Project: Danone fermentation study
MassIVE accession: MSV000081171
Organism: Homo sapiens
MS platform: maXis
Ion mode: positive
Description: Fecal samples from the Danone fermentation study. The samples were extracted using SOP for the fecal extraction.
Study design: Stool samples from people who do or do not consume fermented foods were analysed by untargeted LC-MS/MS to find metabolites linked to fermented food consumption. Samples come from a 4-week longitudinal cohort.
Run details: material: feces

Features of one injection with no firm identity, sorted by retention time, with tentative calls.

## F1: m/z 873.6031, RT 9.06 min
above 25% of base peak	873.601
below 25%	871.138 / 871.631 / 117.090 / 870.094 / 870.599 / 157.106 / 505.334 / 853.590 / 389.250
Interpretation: No formula scored well. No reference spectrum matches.

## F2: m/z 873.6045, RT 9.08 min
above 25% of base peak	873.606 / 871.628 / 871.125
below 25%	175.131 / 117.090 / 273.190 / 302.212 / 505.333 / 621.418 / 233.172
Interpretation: No formula scored well. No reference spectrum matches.

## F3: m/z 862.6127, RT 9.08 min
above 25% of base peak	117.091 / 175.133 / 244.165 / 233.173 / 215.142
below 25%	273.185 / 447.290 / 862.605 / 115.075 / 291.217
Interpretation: Low-mass fragments fit 117.091 C6H13O2+. No formula scored well. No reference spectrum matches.

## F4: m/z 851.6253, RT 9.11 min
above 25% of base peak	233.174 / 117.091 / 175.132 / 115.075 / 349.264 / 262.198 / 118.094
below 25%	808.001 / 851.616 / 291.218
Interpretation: No formula scored well. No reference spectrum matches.

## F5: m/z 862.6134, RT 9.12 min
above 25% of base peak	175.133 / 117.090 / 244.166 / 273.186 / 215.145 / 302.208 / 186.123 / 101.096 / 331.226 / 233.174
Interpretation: Low-mass fragments fit 101.096 C6H13O+. No formula scored well. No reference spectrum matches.

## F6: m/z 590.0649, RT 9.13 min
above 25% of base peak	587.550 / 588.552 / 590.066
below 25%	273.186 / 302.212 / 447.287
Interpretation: Reads as inorganic or metal-containing ion. A better scan would help confirm this. (p = 0.78)

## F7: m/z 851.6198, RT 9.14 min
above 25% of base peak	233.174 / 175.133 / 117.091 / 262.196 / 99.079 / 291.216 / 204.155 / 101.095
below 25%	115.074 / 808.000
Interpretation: No formula scored well. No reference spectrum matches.

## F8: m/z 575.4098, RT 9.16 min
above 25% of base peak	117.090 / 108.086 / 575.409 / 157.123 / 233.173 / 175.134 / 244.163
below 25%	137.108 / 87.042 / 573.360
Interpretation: Low-mass fragments fit 157.123 C9H17O2+, 137.108 C8H13N2+. No formula scored well. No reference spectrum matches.

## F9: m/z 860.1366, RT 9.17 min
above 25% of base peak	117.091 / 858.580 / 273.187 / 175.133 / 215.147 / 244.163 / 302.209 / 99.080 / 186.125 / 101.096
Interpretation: Low-mass fragments fit 117.091 C6H13O2+, 101.096 C6H13O+. No formula scored well. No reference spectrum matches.

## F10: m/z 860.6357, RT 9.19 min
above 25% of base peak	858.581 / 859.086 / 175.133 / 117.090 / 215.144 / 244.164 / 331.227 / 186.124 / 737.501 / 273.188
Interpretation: No formula scored well. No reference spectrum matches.

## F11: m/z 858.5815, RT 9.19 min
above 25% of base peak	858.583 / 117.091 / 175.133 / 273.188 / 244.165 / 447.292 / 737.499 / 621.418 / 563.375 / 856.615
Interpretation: Low-mass fragments fit 117.091 C6H13O2+. No formula scored well. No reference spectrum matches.

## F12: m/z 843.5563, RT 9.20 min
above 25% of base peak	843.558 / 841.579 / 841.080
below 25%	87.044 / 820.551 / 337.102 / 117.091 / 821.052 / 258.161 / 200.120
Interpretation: Low-mass fragments fit 117.091 C6H13O2+, 87.044 C4H7O2+. No formula scored well. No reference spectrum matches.

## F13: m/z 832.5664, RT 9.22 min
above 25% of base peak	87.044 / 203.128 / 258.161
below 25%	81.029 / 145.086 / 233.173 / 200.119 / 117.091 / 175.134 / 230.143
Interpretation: Low-mass fragments fit 145.086 C7H13O3+, 117.091 C6H13O2+, 87.044 C4H7O2+. No formula scored well. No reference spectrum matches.

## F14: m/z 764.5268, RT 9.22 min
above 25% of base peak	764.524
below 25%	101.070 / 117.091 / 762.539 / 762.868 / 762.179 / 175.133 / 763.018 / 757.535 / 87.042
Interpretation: Best ion formula, uncertain: C43H75NO8P+. A better scan would help confirm this.

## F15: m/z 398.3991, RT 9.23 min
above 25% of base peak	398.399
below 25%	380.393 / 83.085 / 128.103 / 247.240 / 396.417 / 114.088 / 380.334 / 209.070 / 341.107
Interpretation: Best ion formula, uncertain: C25H52NO2+.

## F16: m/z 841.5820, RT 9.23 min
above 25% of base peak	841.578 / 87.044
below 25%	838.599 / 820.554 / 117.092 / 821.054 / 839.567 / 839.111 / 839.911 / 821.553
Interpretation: Low-mass fragments fit 87.044 C4H7O2+. No formula scored well. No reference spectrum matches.

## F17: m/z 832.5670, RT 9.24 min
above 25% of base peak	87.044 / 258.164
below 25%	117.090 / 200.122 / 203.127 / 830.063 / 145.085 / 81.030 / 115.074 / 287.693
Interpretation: Low-mass fragments fit 87.044 C4H7O2+. No formula scored well. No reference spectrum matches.

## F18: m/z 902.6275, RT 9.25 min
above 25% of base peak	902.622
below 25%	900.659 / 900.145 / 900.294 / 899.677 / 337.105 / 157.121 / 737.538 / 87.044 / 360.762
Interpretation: Low-mass fragments fit 87.044 C4H7O2+. No formula scored well. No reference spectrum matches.

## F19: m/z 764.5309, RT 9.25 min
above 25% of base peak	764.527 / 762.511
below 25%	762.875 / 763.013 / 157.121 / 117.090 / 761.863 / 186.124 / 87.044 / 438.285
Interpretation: Low-mass fragments fit 87.044 C4H7O2+. No formula scored well. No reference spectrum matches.

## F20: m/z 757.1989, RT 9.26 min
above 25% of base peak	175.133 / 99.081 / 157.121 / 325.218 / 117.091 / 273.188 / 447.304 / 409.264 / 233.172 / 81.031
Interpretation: Low-mass fragments fit 99.081 C6H11O+. No formula scored well. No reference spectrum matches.

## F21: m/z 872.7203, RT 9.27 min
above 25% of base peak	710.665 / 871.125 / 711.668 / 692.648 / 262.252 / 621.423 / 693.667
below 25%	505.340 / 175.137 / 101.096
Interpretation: A weak lead: HexCer 44:1;O4, C50H97NO10, [M+H]+.

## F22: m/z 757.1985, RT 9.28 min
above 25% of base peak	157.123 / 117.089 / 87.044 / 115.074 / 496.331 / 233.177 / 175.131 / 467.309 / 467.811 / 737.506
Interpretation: Low-mass fragments fit 157.123 C9H17O2+, 87.044 C4H7O2+. No formula scored well. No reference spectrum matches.

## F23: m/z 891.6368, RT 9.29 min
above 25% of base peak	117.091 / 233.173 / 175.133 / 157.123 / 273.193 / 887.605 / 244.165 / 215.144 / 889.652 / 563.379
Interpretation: Low-mass fragments fit 157.123 C9H17O2+, 117.091 C6H13O2+. No formula scored well. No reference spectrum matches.

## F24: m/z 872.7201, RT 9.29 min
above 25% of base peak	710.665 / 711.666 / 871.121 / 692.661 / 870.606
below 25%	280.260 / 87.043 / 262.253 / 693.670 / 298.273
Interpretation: Likely formula C50H97NO10 ([M+H]+, ion C50H98NO10+). (p = 0.75).
Peak assignments: 87.043 C4H7O2+; 262.253 C18H32N+; 298.273 C18H36NO2+; 710.665 C44H88NO5+

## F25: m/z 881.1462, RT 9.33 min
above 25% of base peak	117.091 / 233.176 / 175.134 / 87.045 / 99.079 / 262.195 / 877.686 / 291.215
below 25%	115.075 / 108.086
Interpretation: Low-mass fragments fit 87.045 C4H7O2+. No formula scored well. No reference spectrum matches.

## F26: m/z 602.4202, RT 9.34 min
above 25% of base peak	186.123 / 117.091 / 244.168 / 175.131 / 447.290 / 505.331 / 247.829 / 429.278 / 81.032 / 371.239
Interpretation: Low-mass fragments fit 117.091 C6H13O2+. No formula scored well. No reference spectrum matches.

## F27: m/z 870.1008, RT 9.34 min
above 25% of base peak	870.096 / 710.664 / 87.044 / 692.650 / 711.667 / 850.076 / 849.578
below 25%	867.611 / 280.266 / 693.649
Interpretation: Low-mass fragments fit 87.044 C4H7O2+. No formula scored well. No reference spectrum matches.

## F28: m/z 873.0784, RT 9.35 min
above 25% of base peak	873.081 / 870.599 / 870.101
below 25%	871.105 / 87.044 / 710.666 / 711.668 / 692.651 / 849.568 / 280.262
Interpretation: Low-mass fragments fit 87.044 C4H7O2+. No formula scored well. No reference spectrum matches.

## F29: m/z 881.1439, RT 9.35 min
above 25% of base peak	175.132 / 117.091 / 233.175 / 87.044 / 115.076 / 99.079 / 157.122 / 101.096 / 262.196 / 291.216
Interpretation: Low-mass fragments fit 101.096 C6H13O+, 87.044 C4H7O2+. No formula scored well. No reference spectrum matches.

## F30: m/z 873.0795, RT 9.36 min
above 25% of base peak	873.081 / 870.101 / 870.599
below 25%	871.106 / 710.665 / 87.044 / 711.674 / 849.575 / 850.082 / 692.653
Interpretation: Low-mass fragments fit 87.044 C4H7O2+. No formula scored well. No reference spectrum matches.

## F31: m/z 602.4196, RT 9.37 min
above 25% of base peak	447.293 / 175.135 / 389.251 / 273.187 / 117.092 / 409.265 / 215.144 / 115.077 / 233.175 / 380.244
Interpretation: Low-mass fragments fit 117.092 C6H13O2+. No formula scored well. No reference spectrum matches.

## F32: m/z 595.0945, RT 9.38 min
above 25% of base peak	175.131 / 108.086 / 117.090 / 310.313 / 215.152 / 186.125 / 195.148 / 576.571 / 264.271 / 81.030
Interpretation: No formula scored well. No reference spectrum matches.

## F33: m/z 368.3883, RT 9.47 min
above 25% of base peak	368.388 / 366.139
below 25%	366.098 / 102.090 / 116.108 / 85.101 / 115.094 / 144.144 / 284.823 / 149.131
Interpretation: Best ion formula, uncertain: C24H50NO+. This spectrum alone may not be enough to confirm it.

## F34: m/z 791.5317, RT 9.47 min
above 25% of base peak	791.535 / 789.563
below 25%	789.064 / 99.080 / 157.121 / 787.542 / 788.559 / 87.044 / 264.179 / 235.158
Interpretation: Low-mass fragments fit 99.080 C6H11O+, 87.044 C4H7O2+. No formula scored well. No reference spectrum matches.
